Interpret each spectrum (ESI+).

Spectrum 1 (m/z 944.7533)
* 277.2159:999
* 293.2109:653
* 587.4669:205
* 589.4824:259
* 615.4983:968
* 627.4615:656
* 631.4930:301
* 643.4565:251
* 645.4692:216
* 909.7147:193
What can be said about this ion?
C57H102NO9+; most likely C57H98O9 as [M+NH4]+. No structure assigned. Estimated probability 0.87. Retention 7.7 min. Collision energy 35.
Assigned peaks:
- m/z 909.7147 C57H97O8+ (H2O + NH3 lost)
- m/z 645.4692 C39H65O7+
- m/z 643.4565 C39H63O7+
- m/z 631.4930 C39H67O6+
- m/z 627.4615 C39H63O6+
- m/z 615.4983 C39H67O5+
- m/z 589.4824 C37H65O5+
- m/z 587.4669 C37H63O5+
- m/z 293.2109 C18H29O3+
- m/z 277.2159 C18H29O2+

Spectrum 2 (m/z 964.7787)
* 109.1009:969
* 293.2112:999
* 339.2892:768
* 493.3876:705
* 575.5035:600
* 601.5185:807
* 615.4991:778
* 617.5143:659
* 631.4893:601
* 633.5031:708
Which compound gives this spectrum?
By mass alone: 109.1009 C8H13+. No formula scored well. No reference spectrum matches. Retention 7.7 min. Collision energy 35.

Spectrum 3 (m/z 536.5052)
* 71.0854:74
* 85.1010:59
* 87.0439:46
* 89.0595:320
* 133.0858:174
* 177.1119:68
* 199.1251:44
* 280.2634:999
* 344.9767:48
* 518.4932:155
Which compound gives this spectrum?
Mass differences fit H2O to 518.4932. By mass alone: 133.0858 C6H13O3+, 89.0595 C4H9O2+, 85.1010 C6H13+, 71.0854 C5H11+. Commonly read as 133.0858 (polyethylene glycol unit), 89.0595 (polyethylene glycol unit), though other structures fit. No formula scored well. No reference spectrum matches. Retention 7.7 min. Collision energy 35.

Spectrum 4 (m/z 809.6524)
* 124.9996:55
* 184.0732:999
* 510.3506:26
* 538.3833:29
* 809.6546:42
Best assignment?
Probably SM 42:4;O2, C47H89N2O6P, as [M+H]+. Estimated probability 0.88. Retention 7.7 min. Collision energy 35.
Assigned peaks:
- m/z 809.6546 C47H90N2O6P+ precursor
- m/z 184.0732 C5H15NO4P+
- m/z 124.9996 C2H6O4P+

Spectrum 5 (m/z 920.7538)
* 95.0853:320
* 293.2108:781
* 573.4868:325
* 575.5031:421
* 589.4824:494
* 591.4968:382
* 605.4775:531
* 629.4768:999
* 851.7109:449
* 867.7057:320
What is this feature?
Ion formula probably C55H102NO9+. Estimated probability 0.71. Retention 7.7 min. Collision energy 35.
Assigned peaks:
- m/z 867.7057 C55H95O7+ (2 H2O + NH3 lost)
- m/z 605.4775 C37H65O6+
- m/z 591.4968 C37H67O5+
- m/z 589.4824 C37H65O5+
- m/z 575.5031 C37H67O4+
- m/z 573.4868 C37H65O4+
- m/z 293.2108 C18H29O3+
- m/z 95.0853 C7H11+

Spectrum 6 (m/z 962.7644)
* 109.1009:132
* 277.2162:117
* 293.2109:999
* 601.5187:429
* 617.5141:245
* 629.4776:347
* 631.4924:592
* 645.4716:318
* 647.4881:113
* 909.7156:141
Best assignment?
Ion formula probably C57H104NO10+. Retention 7.7 min. Collision energy 35.
Assigned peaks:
- m/z 909.7156 C57H97O8+ (2 H2O + NH3 lost)
- m/z 647.4881 C39H67O7+
- m/z 645.4716 C39H65O7+
- m/z 631.4924 C39H67O6+
- m/z 629.4776 C39H65O6+
- m/z 617.5141 C39H69O5+
- m/z 601.5187 C39H69O4+
- m/z 293.2109 C18H29O3+
- m/z 277.2162 C18H29O2+
- m/z 109.1009 C8H13+

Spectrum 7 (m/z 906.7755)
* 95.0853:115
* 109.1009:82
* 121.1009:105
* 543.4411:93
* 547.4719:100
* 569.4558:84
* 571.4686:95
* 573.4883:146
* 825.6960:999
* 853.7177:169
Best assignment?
Ion formula probably C55H104NO8+. Retention 7.8 min. Collision energy 35.
Assigned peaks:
- m/z 825.6960 C53H93O6+ (C2H11NO2 lost)
- m/z 573.4883 C37H65O4+
- m/z 547.4719 C35H63O4+
- m/z 121.1009 C9H13+
- m/z 109.1009 C8H13+
- m/z 95.0853 C7H11+

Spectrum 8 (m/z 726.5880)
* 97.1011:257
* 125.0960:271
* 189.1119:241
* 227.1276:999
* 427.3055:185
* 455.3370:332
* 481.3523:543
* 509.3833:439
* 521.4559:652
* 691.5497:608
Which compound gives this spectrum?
Ion formula probably C42H80NO8+. Retention 7.7 min. Collision energy 35.
Assigned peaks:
- m/z 691.5497 C42H75O7+ (H2O + NH3 lost)
- m/z 521.4559 C33H61O4+
- m/z 509.3833 C30H53O6+
- m/z 481.3523 C28H49O6+
- m/z 455.3370 C26H47O6+
- m/z 427.3055 C24H43O6+
- m/z 227.1276 C12H19O4+
- m/z 189.1119 C9H17O4+
- m/z 125.0960 C8H13O+
- m/z 97.1011 C7H13+

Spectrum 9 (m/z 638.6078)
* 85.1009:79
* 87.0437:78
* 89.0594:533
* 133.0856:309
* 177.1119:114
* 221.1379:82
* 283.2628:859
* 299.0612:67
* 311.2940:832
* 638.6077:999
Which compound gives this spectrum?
Ion formula C40H80NO4+; adduct and structure open. This scan alone may not settle the call. Estimated probability 0.93. The spectrum may be mixed. Retention 7.7 min. Collision energy 35.
Assigned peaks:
- m/z 638.6077 C40H80NO4+ precursor
- m/z 311.2940 C20H39O2+
- m/z 283.2628 C18H35O2+
- m/z 87.0437 C4H7O2+
- m/z 85.1009 C6H13+

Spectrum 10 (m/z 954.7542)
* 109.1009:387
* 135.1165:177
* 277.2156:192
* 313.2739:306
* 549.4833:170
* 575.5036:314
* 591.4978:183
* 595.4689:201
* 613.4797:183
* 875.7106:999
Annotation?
Ion formula probably C62H100NO6+. Retention 7.8 min. Collision energy 35.
Assigned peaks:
- m/z 875.7106 C57H95O6+ (C5H5N lost)
- m/z 613.4797 C39H65O5+
- m/z 595.4689 C39H63O4+
- m/z 591.4978 C37H67O5+
- m/z 575.5036 C37H67O4+
- m/z 313.2739 C19H37O3+
- m/z 277.2156 C18H29O2+
- m/z 135.1165 C10H15+
- m/z 109.1009 C8H13+

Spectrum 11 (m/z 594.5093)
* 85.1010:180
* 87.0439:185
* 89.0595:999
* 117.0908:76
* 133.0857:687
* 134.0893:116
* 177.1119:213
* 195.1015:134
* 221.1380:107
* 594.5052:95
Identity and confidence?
By mass alone: 133.0857 C6H13O3+, 117.0908 C6H13O2+, 89.0595 C4H9O2+, 87.0439 C4H7O2+, 85.1010 C6H13+. Commonly read as 133.0857 (polyethylene glycol unit), 89.0595 (polyethylene glycol unit), though other structures fit. No formula scored well. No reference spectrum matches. Retention 7.7 min. Collision energy 35.

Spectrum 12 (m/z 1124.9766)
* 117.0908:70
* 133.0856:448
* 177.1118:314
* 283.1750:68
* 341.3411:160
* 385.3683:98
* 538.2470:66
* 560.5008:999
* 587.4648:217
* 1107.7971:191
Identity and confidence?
By mass alone: 133.0856 C6H13O3+, 117.0908 C6H13O2+. Commonly read as 133.0856 (polyethylene glycol unit), though other structures fit. No formula scored well. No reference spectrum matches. The spectrum may be mixed. Retention 7.8 min. Collision energy 35.

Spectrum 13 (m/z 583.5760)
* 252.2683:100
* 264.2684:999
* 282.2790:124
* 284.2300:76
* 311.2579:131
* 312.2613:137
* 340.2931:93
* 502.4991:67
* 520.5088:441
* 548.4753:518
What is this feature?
Tentatively the lipid Cer 36:1;O2 (C36H71NO3, [M+NH4]+). This scan alone may not settle the call. Estimated probability 0.58. The spectrum may be mixed. Retention 7.7 min. Collision energy 35.
Assigned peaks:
- m/z 520.5088 C34H66NO2+ (C2H9NO lost)
- m/z 502.4991 C34H64NO+ (C2H11NO2 lost)
- m/z 311.2579 C19H35O3+
- m/z 282.2790 C18H36NO+
- m/z 264.2684 C18H34N+
- m/z 252.2683 C17H34N+

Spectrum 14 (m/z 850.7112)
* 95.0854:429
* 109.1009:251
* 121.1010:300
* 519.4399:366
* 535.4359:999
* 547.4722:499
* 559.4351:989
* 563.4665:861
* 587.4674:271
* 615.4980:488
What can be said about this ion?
Ion formula probably C51H96NO8+. Retention 7.7 min. Collision energy 35.
Assigned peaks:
- m/z 563.4665 C35H63O5+
- m/z 547.4722 C35H63O4+
- m/z 535.4359 C33H59O5+
- m/z 519.4399 C33H59O4+
- m/z 121.1010 C9H13+
- m/z 109.1009 C8H13+
- m/z 95.0854 C7H11+

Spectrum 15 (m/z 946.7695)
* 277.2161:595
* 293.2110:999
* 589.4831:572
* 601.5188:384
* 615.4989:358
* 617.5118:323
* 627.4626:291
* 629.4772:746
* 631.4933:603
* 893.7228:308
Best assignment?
Ion formula probably C57H104NO9+. Retention 7.7 min. Collision energy 35.
Assigned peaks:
- m/z 893.7228 C57H97O7+ (2 H2O + NH3 lost)
- m/z 631.4933 C39H67O6+
- m/z 629.4772 C39H65O6+
- m/z 617.5118 C39H69O5+
- m/z 615.4989 C39H67O5+
- m/z 601.5188 C39H69O4+
- m/z 589.4831 C37H65O5+
- m/z 293.2110 C18H29O3+
- m/z 277.2161 C18H29O2+

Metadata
Sample origin: Homo sapiens
Mass spectrometer: Obitrap ID-X Tribrid
Decomposition stage: Fresh
Method: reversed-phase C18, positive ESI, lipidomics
Material: tibial bone
Time: 2-10 days (fresh, pre-placement)
Clinical group: deceased body donor
Title: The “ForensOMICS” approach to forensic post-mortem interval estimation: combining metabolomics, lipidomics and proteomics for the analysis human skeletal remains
